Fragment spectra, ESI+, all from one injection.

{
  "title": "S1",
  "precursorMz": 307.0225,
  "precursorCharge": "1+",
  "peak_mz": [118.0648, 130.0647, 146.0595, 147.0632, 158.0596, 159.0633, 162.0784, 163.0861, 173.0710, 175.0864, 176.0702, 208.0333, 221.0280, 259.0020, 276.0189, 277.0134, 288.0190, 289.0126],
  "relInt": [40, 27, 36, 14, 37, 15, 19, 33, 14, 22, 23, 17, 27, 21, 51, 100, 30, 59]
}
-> Likely metal adduct ion. Estimated probability 0.56. RT = 1.2 min

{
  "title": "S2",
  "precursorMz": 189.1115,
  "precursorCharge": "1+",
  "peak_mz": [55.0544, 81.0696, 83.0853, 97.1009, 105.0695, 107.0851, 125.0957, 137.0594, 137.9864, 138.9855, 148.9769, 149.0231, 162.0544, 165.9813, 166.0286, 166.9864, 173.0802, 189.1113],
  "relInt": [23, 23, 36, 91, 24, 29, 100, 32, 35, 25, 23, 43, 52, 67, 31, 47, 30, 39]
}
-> C9H17O4+; most likely C9H16O4 as [M+H]+. No structure assigned. RT = 1.2 min

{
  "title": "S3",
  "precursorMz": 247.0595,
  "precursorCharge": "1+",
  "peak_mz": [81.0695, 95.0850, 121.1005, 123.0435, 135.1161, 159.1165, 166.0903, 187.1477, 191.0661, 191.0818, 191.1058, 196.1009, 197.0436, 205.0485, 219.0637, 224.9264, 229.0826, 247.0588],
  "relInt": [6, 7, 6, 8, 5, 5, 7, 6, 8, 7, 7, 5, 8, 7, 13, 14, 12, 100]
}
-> Ion formula probably C13H11O5+. This spectrum alone may not be enough to confirm it. RT = 1.2 min

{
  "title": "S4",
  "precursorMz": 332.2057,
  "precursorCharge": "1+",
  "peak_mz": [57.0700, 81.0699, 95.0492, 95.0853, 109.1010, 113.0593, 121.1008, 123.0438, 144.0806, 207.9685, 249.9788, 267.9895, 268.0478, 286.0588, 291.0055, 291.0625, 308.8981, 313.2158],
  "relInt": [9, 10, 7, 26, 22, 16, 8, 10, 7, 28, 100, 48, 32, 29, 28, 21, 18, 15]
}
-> Ion formula probably C16H30NO6+. This scan alone may not settle the call. Much of the strong signal is not assigned to this ion. RT = 1.2 min

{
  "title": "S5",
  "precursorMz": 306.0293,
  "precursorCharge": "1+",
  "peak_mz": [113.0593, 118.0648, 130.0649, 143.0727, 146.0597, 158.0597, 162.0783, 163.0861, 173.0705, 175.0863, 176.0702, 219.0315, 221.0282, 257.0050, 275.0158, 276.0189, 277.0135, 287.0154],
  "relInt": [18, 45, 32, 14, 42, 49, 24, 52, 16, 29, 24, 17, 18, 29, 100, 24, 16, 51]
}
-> By mass alone: 130.0649 C9H8N+, 118.0648 C8H8N+, 113.0593 C6H9O2+. Often a marker: 130.0649 (indole methylene); isomers are possible. No confident formula. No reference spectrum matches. RT = 1.2 min

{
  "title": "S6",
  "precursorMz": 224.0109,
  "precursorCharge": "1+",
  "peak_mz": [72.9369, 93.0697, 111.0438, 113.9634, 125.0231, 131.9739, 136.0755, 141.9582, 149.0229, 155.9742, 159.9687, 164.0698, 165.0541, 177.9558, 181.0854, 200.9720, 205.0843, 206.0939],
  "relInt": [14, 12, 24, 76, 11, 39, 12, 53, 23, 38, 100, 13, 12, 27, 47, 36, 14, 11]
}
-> Reads as iron adduct ion (FeC7H10N3O2+). Estimated probability 0.90. RT = 1.2 min

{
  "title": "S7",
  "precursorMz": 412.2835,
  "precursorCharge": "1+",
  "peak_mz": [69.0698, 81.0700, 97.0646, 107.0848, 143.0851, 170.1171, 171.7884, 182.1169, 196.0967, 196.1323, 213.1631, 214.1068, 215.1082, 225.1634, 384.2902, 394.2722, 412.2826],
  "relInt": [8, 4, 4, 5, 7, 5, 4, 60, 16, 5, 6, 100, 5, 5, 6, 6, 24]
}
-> C26H38NO3+; most likely C26H37NO3 as [M+H]+. No structure assigned. RT = 1.3 min

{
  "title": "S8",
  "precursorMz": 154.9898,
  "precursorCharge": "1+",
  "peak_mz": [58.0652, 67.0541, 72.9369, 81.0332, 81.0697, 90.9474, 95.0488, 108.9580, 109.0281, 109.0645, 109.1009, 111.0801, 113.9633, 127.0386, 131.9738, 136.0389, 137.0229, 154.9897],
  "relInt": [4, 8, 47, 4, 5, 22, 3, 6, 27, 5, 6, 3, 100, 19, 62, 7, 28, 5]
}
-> Reads as iron adduct ion (FeC4H7N2O+). Estimated probability 0.93. RT = 1.3 min

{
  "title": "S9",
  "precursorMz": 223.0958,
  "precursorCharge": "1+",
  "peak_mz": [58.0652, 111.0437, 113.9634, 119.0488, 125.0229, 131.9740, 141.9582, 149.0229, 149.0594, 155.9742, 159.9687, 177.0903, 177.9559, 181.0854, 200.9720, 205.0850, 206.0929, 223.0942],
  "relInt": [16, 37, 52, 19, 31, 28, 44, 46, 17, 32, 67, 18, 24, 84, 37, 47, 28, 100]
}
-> Precursor loses H2O to 205.0850, C2H2O to 181.0854, CH2O2 to 177.0903. By mass alone: 125.0229 C6H5O3+, 111.0437 C6H7O2+, 58.0652 C3H8N+. No confident formula. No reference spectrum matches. RT = 1.3 min

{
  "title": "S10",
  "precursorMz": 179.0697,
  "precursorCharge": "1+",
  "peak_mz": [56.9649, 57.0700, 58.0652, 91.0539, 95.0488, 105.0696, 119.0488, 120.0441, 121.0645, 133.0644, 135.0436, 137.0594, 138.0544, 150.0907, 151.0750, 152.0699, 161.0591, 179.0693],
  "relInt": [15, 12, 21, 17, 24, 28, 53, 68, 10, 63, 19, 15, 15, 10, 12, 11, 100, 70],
  "ion": ["", "", "", "C7H7+", "C6H7O+", "C8H9+", "C8H7O+", "", "C8H9O+", "C9H9O+", "C8H7O2+", "C8H9O2+", "", "", "C9H11O2+", "", "C10H9O2+", "precursor"]
}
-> C10H11O3+; most likely C10H10O3 as [M+H]+. No structure assigned. Estimated probability 0.88. RT = 1.4 min

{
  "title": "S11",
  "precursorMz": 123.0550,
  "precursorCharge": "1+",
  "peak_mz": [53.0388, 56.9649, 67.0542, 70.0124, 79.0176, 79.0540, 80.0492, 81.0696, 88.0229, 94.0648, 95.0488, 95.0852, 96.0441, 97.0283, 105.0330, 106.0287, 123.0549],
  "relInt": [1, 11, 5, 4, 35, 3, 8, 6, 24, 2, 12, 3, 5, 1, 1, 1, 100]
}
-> Likely Nicotinamide, NC(=O)c1cccnc1 (C6H6N2O, [M+H]+). RT = 1.4 min

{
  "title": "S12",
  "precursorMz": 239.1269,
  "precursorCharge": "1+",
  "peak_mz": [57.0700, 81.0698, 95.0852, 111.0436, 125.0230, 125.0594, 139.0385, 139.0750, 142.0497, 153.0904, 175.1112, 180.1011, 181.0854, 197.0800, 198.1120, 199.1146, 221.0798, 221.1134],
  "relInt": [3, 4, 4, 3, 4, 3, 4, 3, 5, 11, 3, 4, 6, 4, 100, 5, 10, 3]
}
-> C13H19O4+; most likely C13H18O4 as [M+H]+. No structure assigned. Much of the strong signal is not assigned to this ion. RT = 1.4 min

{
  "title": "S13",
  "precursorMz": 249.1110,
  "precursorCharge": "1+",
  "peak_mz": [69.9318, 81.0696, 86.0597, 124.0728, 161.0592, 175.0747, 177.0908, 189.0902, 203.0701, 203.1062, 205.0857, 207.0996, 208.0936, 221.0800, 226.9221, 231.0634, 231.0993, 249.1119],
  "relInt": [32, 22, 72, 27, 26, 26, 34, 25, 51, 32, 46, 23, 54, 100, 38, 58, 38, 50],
  "ion": ["", "C6H9+", "", "", "C10H9O2+", "C11H11O2+", "C11H13O2+", "C12H13O2+", "C12H11O3+", "C13H15O2+", "C12H13O3+", "", "", "C12H13O4+", "", "", "", "precursor"]
}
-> Ion formula probably C14H17O4+. Estimated probability 0.89. RT = 1.4 min.
Structure candidates for C14H16O4 [M+H]+, most likely first: Spiciferone B, CCC1(C)C(=O)C=Cc2c1oc(CO)c(C)c2=O: 10%; Spiciferone C, CCC1(C)C(=O)C=Cc2c1oc(C)c(CO)c2=O: 5%; nigerapyrone D, COc1cc(C=CC(C)=CC(C)=O)oc(=O)c1C: 4%; not listed: 81%

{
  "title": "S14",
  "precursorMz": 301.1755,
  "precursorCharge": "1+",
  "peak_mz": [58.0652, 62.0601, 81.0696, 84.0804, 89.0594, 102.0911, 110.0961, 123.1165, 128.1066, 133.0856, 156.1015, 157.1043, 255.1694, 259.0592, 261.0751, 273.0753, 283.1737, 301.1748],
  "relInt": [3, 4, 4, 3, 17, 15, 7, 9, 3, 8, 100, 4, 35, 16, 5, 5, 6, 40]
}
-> Precursor loses CH2O2 to 255.1694. Formula candidates: C14H25N2O5+ 0.66. Top candidate: [M+H]+ of C14H24N2O5. Assuming C14H25N2O5+: main product ions: 255.1694 C13H23N2O3+, 156.1015 C8H14NO2+, 133.0856 C6H13O3+, 123.1165 C9H15+, 110.0961 C7H12N+, 102.0911 C5H12NO+, 89.0594 C4H9O2+, 81.0696 C6H9+. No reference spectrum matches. RT = 1.4 min

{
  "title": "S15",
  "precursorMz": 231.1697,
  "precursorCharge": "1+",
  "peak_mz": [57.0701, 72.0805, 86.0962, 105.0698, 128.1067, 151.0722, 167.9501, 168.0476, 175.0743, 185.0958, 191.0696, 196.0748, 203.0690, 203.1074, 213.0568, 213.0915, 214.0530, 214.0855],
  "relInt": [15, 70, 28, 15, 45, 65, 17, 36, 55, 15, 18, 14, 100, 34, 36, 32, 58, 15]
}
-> Ion formula C11H23N2O3+; adduct and structure open. This scan alone may not settle the call. RT = 1.4 min

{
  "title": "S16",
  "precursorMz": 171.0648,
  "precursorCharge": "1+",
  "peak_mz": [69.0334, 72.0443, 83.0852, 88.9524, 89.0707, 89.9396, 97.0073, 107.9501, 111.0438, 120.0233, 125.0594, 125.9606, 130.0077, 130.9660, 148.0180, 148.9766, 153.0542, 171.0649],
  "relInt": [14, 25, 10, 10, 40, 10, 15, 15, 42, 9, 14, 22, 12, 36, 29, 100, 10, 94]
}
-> Ion formula probably C8H11O4+. RT = 1.4 min

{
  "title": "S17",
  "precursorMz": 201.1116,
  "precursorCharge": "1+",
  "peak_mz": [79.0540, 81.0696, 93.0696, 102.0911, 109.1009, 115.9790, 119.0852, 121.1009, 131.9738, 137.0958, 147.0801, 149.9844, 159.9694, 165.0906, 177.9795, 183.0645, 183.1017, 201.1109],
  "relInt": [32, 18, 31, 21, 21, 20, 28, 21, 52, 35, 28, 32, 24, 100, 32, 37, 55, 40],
  "ion": ["C6H7+", "C6H9+", "C7H9+", "", "C8H13+", "", "C9H11+", "", "", "C9H13O+", "C10H11O+", "", "", "C10H13O2+", "", "", "C10H15O3+", "precursor"]
}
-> C10H17O4+; most likely C10H16O4 as [M+H]+. No structure assigned. Estimated probability 0.89. RT = 1.4 min

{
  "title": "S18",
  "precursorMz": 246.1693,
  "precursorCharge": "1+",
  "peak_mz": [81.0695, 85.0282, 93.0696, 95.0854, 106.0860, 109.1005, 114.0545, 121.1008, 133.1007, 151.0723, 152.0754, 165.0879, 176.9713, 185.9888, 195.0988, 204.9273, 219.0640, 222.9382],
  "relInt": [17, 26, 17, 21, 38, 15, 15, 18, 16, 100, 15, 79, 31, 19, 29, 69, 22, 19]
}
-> Ion formula C12H24NO4+; adduct and structure open. This scan alone may not settle the call. Much of the strong signal is not assigned to this ion. RT = 1.5 min

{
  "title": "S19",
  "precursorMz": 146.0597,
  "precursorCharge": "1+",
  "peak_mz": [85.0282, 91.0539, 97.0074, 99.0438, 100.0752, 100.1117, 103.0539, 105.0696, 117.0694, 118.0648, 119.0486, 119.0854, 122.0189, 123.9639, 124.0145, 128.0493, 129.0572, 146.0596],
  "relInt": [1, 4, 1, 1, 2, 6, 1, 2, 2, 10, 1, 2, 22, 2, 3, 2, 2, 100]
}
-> Ion formula probably C9H8NO+. RT = 1.5 min

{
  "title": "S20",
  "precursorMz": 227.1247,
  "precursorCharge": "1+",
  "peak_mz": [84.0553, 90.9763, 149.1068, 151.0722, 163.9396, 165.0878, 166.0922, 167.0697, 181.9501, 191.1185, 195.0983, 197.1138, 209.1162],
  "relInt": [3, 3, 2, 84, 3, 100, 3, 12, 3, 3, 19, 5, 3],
  "ion": ["", "", "", "C7H12NaO2+", "", "C8H14NaO2+", "", "", "", "", "C9H16NaO3+", "C9H18NaO3+", ""]
}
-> Ion formula probably C10H20NaO4+. This spectrum alone may not be enough to confirm it. Estimated probability 0.62. RT = 1.5 min

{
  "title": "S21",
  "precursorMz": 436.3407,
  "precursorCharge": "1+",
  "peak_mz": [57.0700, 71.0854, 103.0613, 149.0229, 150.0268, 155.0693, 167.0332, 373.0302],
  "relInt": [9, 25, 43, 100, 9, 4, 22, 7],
  "ion": ["C4H9+", "C5H11+", "", "C8H5O3+", "", "C8H11O3+", "C8H7O4+", ""]
}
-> C26H46NO4+; most likely C26H42O4 as [M+NH4]+. No structure assigned. Class: Benzene and substituted derivatives. Estimated probability 0.82. RT = 1.6 min.
Structure candidates for C26H42O4 [M+NH4]+, most likely first: Dinonyl phthalate, CCCCCCCCCOC(=O)c1ccccc1C(=O)OCCCCCCCCC: 13%; Di(2,6-dimethyl-4-heptyl) phthalate, CC(C)CC(CC(C)C)OC(=O)c1ccccc1C(=O)OC(CC(C)C)CC(C)C: 4%; not listed: 83%

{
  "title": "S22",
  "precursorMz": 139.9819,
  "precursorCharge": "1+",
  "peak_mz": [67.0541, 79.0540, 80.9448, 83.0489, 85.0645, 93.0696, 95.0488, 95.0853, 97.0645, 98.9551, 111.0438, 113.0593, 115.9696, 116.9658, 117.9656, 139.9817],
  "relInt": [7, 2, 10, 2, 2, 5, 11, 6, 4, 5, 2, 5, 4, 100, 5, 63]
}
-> No confident formula. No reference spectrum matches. RT = 1.6 min

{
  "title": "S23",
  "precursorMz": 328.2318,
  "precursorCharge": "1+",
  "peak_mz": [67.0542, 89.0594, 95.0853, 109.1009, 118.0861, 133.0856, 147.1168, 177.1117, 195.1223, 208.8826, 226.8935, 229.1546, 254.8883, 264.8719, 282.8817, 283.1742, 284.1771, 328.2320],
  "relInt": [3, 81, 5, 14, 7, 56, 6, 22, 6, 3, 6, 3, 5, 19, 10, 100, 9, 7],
  "ion": ["", "C4H9O2+", "C7H11+", "C8H13+", "", "C6H13O3+", "C11H15+", "C8H17O4+", "C8H19O5+", "", "", "", "", "", "", "C12H27O7+", "", "precursor"]
}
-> Tentatively CCOCCOCCOCCOCCOCCOCCO (C14H30O7, [M+NH4]+). Class: Organooxygen compounds. Estimated probability 0.59. RT = 1.6 min.
Structure candidates for C14H30O7 [M+NH4]+, most likely first: CCOCCOCCOCCOCCOCCOCCO: 59%; not listed: 41%

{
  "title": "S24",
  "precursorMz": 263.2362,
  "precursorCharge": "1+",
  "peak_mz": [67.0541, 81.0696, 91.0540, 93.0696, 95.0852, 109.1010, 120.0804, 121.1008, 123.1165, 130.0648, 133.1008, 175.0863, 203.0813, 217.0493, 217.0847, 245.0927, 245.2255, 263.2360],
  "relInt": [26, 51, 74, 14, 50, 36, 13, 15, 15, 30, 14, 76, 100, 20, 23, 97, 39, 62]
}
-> Precursor loses H2O to 245.2255. By mass alone: 133.1008 C10H13+, 123.1165 C9H15+, 109.1010 C8H13+, 95.0852 C7H11+, 93.0696 C7H9+, 91.0540 C7H7+, 81.0696 C6H9+, 67.0541 C5H7+. Often a marker: 91.0540 (benzyl or tropylium); isomers are possible. No confident formula. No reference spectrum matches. RT = 1.6 min

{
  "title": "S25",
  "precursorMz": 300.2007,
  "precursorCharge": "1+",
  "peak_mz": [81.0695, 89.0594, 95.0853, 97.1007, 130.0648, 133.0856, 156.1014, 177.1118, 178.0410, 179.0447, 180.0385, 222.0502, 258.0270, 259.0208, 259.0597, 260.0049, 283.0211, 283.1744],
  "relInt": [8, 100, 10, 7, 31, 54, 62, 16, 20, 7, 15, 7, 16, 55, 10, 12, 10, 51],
  "ion": ["C6H9+", "C4H9O2+", "C7H11+", "C7H13+", "C9H8N+", "C6H13O3+", "C8H14NO2+", "", "", "", "", "", "", "", "", "", "", "C12H27O7+"]
}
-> Ion formula probably C12H30NO7+. Estimated probability 0.68. RT = 1.7 min.
Structure candidates for C12H26O7 [M+NH4]+, most likely first: Hexaethylene glycol, OCCOCCOCCOCCOCCOCCO: 30%; not listed: 70%

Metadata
Organism: Alternaria
Acquired on: Q Exactive
Study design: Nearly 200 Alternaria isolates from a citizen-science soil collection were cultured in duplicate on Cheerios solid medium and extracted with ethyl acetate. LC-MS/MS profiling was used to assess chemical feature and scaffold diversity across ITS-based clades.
Material: fungal culture extract
Method: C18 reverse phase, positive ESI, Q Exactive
Extract: ethyl acetate
Time: 3 weeks
Project: Chemical and Genetic Fungal Diversity
Accession: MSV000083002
